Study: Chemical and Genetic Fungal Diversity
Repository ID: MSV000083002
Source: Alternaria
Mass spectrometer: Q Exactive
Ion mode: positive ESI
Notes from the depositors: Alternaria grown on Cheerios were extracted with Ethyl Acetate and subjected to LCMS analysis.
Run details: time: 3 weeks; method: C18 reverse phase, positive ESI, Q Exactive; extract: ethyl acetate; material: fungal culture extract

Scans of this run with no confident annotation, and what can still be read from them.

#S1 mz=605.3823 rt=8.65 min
327.1566 1000 "C18H24NaO4+"
605.3813 990 "C36H54NaO6+ (precursor)"
325.1410 698 "C18H22NaO4+"
287.1642 388 "C18H23O3+"
165.0547 174 "C9H9O3+"
328.1601 97
326.1445 71
149.1326 64 "C11H17+"
288.1676 44
368.1833 39
81.0699 37
231.1015 36
139.0391 34
308.2950 32
C36H54NaO6+; most likely C36H54O6 as [M+Na]+. No structure assigned. (p = 0.81)

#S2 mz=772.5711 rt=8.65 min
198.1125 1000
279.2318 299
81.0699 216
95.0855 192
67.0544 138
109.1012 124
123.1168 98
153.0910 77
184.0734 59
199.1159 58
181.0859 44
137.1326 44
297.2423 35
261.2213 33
Small ions: 123.1168 C9H15+, 109.1012 C8H13+, 95.0855 C7H11+, 81.0699 C6H9+, 67.0544 C5H7+.

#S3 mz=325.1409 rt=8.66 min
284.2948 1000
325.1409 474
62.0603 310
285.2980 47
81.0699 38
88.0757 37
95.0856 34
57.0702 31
Ion formula C18H22NaO4+; adduct and structure open. Another ion of the same compound would help confirm this. Some main peaks are unassigned, so the spectrum may be mixed.

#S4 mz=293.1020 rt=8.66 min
257.0809 1000 "C15H13O4+ (loss of 2 H2O)"
275.0915 361 "C15H15O5+ (loss of H2O)"
95.0856 260 "C7H11+"
81.0699 256 "C6H9+"
229.0860 213 "C14H13O3+ (loss of CH2O2 + H2O)"
109.1012 178 "C8H13+"
67.0544 136 "C5H7+"
83.0855 132 "C6H11+"
69.0700 120 "C5H9+"
97.1012 112 "C7H13+"
123.1168 107
258.0844 98
135.1169 73
275.2733 69
Tentatively Altenuene, COc1cc(O)c2c(c1)C1=CC(O)C(O)CC1(C)OC2=O or a related isomer (C15H16O6, [M+H]+). (p = 0.62).
Candidates for C15H16O6 [M+H]+, with the chance of each: Altenuene, COc1cc(O)c2c(c1)C1=CC(O)C(O)CC1(C)OC2=O (48%) | something else (52%)

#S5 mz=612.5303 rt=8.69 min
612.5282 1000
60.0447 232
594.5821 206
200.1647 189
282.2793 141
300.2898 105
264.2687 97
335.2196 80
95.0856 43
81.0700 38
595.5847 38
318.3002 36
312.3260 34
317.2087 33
Small ions: 95.0856 C7H11+, 81.0700 C6H9+, 60.0447 C2H6NO+.

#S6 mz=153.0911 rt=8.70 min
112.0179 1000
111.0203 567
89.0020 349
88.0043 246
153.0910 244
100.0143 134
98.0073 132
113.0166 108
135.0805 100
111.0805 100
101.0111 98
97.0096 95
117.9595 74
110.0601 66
Ion formula C9H13O2+; adduct and structure open. This scan alone may not settle the call. Some main peaks are unassigned, so the spectrum may be mixed.

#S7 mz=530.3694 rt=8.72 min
253.0708 1000 "C12H13O6+"
181.0497 663 "C9H9O4+"
207.0654 461 "C11H11O4+"
309.1333 460
263.1280 443 "C15H19O4+"
209.0810 378 "C11H13O4+"
163.0754 365 "C10H11O2+"
179.0704 351 "C10H11O3+"
235.0602 273 "C12H11O5+"
225.0759 251 "C11H13O5+"
439.2693 227
281.1386 218 "C15H21O5+"
161.0598 191 "C10H9O2+"
181.0852 124 "C10H13O3+"
C28H52NO8+; most likely C28H48O8 as [M+NH4]+. No structure assigned. (p = 0.86)

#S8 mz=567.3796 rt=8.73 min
567.3801 1000 "C34H51N2O5+ (precursor)"
201.1639 299 "C15H21+"
198.1127 108 "C10H16NO3+"
424.2483 95 "C26H34NO4+"
199.1483 69 "C15H19+"
309.2983 63
526.1970 55
145.1012 49 "C11H13+"
437.3174 48 "C28H41N2O2+"
398.2686 47 "C25H36NO3+"
310.3016 43
62.0603 42 "C2H8NO+"
188.0553 40 "C7H10NO5+"
283.2829 36
Ion formula probably C34H51N2O5+. This scan alone may not settle the call. (p = 0.69)

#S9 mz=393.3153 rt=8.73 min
393.3150 1000 "C28H41O+ (precursor)"
268.1823 467 "C19H24O+•"
69.0700 376 "C5H9+"
173.0963 219 "C12H13O+"
149.0234 146
83.0856 123 "C6H11+"
182.1177 113
57.0702 104 "C4H9+"
269.1880 97
150.0268 92
154.0500 75
95.0856 71 "C7H11+"
109.1013 70 "C8H13+"
267.1743 70 "C19H23O+"
[M+H]+ of C28H40O; best candidate, uncertain: Ergosta-4,6,8(14),22-tetraen-3-one, CC(C)C(C)C=CC(C)C1CCC2=C3C=CC4=CC(=O)CCC4(C)C3CCC21C. (p = 0.63).
Candidates for C28H40O [M+H]+, with the chance of each: Ergosta-4,6,8(14),22-tetraen-3-one, CC(C)C(C)C=CC(C)C1CCC2=C3C=CC4=CC(=O)CCC4(C)C3CCC21C (63%) | something else (37%)

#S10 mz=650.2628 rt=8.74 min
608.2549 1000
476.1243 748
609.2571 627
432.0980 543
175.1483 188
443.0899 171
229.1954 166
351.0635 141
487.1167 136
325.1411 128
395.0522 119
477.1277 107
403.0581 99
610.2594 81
Not annotated.

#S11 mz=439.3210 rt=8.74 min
81.0700 1000 "C6H9+"
95.0856 729 "C7H11+"
439.3217 710 "C29H43O3+ (precursor)"
109.1013 614 "C8H13+"
69.0701 611 "C5H9+"
149.1326 503 "C11H17+"
181.0498 440
121.1013 434 "C9H13+"
123.1169 396 "C9H15+"
207.0654 364
179.0705 362 "C10H11O3+"
107.0857 348 "C8H11+"
135.1170 341 "C10H15+"
163.0754 337 "C10H11O2+"
Ion formula probably C29H43O3+. (p = 0.84)

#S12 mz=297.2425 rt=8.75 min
256.2636 1000
279.2321 536 "C18H31O2+ (loss of H2O)"
81.0700 455 "C6H9+"
95.0856 415 "C7H11+"
99.0805 372 "C6H11O+"
71.0857 330 "C5H11+"
109.1013 282 "C8H13+"
67.0544 273 "C5H7+"
147.1169 214 "C11H15+"
97.1013 184 "C7H13+"
69.0700 183 "C5H9+"
83.0855 175 "C6H11+"
261.2214 172 "C18H29O+ (loss of 2 H2O)"
135.1169 171 "C10H15+"
Ion formula C18H33O3+; adduct and structure open. (p = 1.00)

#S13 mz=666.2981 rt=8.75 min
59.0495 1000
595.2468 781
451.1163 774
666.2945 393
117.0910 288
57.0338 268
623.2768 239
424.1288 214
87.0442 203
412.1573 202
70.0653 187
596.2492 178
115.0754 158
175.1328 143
Tentative formulas, best first: C29H48NO16+, score 0.59. Assuming C29H48NO16+: assigned ions: 424.1288 C12H26NO15+, 175.1328 C9H19O3+, 117.0910 C6H13O2+, 115.0754 C6H11O2+, 87.0442 C4H7O2+, 70.0653 C4H8N+, 59.0495 C3H7O+, 57.0338 C3H5O+.

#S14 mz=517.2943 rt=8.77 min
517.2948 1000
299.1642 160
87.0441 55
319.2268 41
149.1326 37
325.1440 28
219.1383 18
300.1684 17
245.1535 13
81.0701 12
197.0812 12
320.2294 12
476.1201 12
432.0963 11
Tentative formulas, best first: C25H45N2O7S+, score 0.30. Small ions: 149.1326 C11H17+, 87.0441 C4H7O2+, 81.0701 C6H9+.

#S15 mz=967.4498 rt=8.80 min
967.4503 1000 "C46H72NaO20+ (precursor)"
109.0285 288 "C6H5O2+"
99.0805 200 "C6H11O+"
71.0856 194 "C5H11+"
85.0284 192 "C4H5O2+"
127.0390 170 "C6H7O3+"
907.4285 91 "C44H68NaO18+ (loss of C2H4O2)"
851.3651 90 "C40H60NaO18+"
81.0336 56 "C5H5O+"
99.0442 50 "C5H7O2+"
169.0496 49 "C8H9O4+"
97.0285 37 "C5H5O2+"
125.0210 37 "C4H6NaO3+"
693.2720 31 "C32H46NaO15+"
Ion formula probably C46H72NaO20+. (p = 0.56)

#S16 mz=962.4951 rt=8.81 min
85.0284 1000 "C4H5O2+"
109.0285 910 "C6H5O2+"
127.0390 367 "C6H7O3+"
99.0805 293 "C6H11O+"
169.0495 251 "C8H9O4+"
211.0601 237 "C10H11O5+"
71.0856 138 "C5H11+"
81.0335 60 "C5H5O+"
97.0284 57 "C5H5O2+"
139.0390 57 "C7H7O3+"
Ion formula probably C46H76NO20+. (p = 0.58)

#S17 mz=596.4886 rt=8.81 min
396.3834 1000 "C25H50NO2+"
596.4882 599 "C35H66NO6+ (precursor)"
339.3256 455 "C22H43O2+"
123.1169 415 "C9H15+"
102.0914 324 "C5H12NO+"
81.0699 175 "C6H9+"
397.3869 143
84.0808 62 "C5H10N+"
340.3287 61
95.0856 52 "C7H11+"
422.3981 45
62.0603 43 "C2H8NO+"
392.1530 36
67.0544 32
C35H66NO6+; most likely C35H65NO6 as [M+H]+. No structure assigned. (p = 0.79).
Candidates for C35H65NO6 [M+H]+, with the chance of each: CCCCCCCCCCCCCCCCCCCC(=O)OCCN1C(C)(C)CC(OC(=O)CCC(=O)O)CC1(C)C (in silico) (15%) | something else (85%)

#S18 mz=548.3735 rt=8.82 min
327.1955 1000 "C21H27O3+"
149.1326 558 "C11H17+"
503.3158 236 "C33H43O4+ (loss of C2H7N)"
328.1987 116
81.0700 83 "C6H9+"
177.0547 55 "C10H9O3+"
93.0700 44 "C7H9+"
150.1360 42
504.3179 41
107.0855 40
185.0809 40
Ion formula probably C35H50NO4+. This scan alone may not settle the call. (p = 0.79)

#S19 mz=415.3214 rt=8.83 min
271.2059 1000 "C19H27O+"
58.0655 489
119.0857 457 "C9H11+"
161.1326 368 "C12H17+"
415.3183 343 "C27H43O3+ (precursor)"
312.1706 308
69.0700 273 "C5H9+"
214.1077 263
398.2717 207
200.0919 193
253.1951 151 "C19H25+"
272.2092 143
171.1493 136
159.1169 134 "C12H15+"
[M+H]+ of C27H42O3; best candidate, uncertain: diosgenin, CC1CCC2(OC1)OC1CC3C4CC=C5CC(O)CCC5(C)C4CCC3(C)C1C2C. (p = 0.51).
Candidates for C27H42O3 [M+H]+, with the chance of each: diosgenin, CC1CCC2(OC1)OC1CC3C4CC=C5CC(O)CCC5(C)C4CCC3(C)C1C2C (51%) | CC1CCC2(OC1)OC1CC3C4CC(O)C5CC=CCC5(C)C4CCC3(C)C1C2C (5%) | Pseudodiosgenin, CC1=C(CCC(C)CO)OC2CC3C4CC=C5CC(O)CCC5(C)C4CCC3(C)C12 (4%) | something else (40%)

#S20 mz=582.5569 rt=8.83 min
582.5568 1000 "C35H72N3O3+ (precursor)"
184.1697 945 "C11H22NO+"
170.1540 113 "C10H20NO+"
200.1646 73 "C11H22NO2+"
382.3677 52 "C24H48NO2+"
185.1731 51
127.1118 49 "C8H15O+"
72.0808 29
Ion formula probably C35H72N3O3+. This scan alone may not settle the call. (p = 0.72)

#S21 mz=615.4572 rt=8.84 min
615.4576 1000 "C36H64NaO6+ (precursor)"
337.2349 513 "C18H34NaO4+"
338.2384 50
81.0699 35 "C6H9+"
95.0855 33 "C7H11+"
67.0544 23 "C5H7+"
109.1013 18
121.1012 16
Ion formula probably C36H64NaO6+. This scan alone may not settle the call. (p = 0.62)

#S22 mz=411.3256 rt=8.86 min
411.3254 1000 "C28H43O2+ (precursor)"
69.0700 973 "C5H9+"
214.1074 969
182.1177 707
394.2738 330
83.0855 302 "C6H11+"
57.0702 172 "C4H9+"
213.1638 167 "C16H21+"
95.0855 161 "C7H11+"
170.1176 153
191.1068 153 "C12H15O2+"
109.1012 140 "C8H13+"
81.0699 139 "C6H9+"
225.1638 137 "C17H21+"
Ion formula C28H43O2+; adduct and structure open. This scan alone may not settle the call. (p = 0.92)

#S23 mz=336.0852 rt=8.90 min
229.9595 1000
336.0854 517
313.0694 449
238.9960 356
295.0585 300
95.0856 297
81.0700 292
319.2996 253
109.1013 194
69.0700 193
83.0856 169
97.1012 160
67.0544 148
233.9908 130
Small ions: 109.1013 C8H13+, 97.1012 C7H13+, 95.0856 C7H11+, 83.0856 C6H11+, 81.0700 C6H9+, 69.0700 C5H9+, 67.0544 C5H7+.

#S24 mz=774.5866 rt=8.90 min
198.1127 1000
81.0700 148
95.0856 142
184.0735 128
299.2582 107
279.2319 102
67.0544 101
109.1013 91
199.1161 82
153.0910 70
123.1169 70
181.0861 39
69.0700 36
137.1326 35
Small ions: 123.1169 C9H15+, 109.1013 C8H13+, 95.0856 C7H11+, 81.0700 C6H9+, 67.0544 C5H7+.

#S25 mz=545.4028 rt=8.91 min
177.0885 1000
207.0990 561
283.1515 180
185.0811 141 "C9H13O4+"
253.1409 128
183.0654 82 "C9H11O4+"
149.1325 80 "C11H17+"
329.1931 79 "C15H30NaO6+"
437.3237 56
178.0928 39
221.0807 38
223.0968 37
139.0756 35
311.2943 33
Ion formula probably C28H58NaO8+. Another ion of the same compound would help confirm this. (p = 0.55)

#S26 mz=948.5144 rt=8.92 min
109.0285 1000 "C6H5O2+"
169.0496 325 "C8H9O4+"
99.0805 302 "C6H11O+"
127.0390 225 "C6H7O3+"
71.0856 111 "C5H11+"
948.5113 104 "C46H78NO19+ (precursor)"
139.0390 61 "C7H7O3+"
81.0336 59 "C5H5O+"
97.0286 55 "C5H5O2+"
163.0390 44 "C9H7O3+"
443.2271 42 "C22H35O9+"
81.0700 38
110.0319 30
Ion formula probably C46H78NO19+. (p = 0.60)

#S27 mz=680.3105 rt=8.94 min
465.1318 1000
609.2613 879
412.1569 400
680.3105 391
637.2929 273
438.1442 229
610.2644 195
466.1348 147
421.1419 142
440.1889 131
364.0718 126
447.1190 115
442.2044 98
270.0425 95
No confident match or formula.

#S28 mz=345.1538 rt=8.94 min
109.0285 1000 "C6H5O2+"
191.0704 995
71.0856 821 "C5H11+"
127.0390 813 "C6H7O3+"
99.0805 708 "C6H11O+"
109.1012 418 "C8H13+"
95.0491 417 "C6H7O+"
165.0545 405 "C9H9O3+"
81.0336 362 "C5H5O+"
123.0440 353 "C7H7O2+"
285.1500 247
133.1014 247 "C10H13+"
145.1011 215 "C11H13+"
327.1956 205
Ion formula probably C16H25O8+. (p = 0.77)

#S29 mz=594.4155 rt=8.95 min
306.2792 1000 "C20H36NO+"
81.0700 118 "C6H9+"
279.2319 107 "C18H31O2+"
95.0856 107 "C7H11+"
307.2826 102
67.0544 82 "C5H7+"
109.1013 69 "C8H13+"
123.1169 49 "C9H15+"
196.1697 45 "C12H22NO+"
Ion formula probably C37H56NO5+. Another ion of the same compound would help confirm this. (p = 0.52)
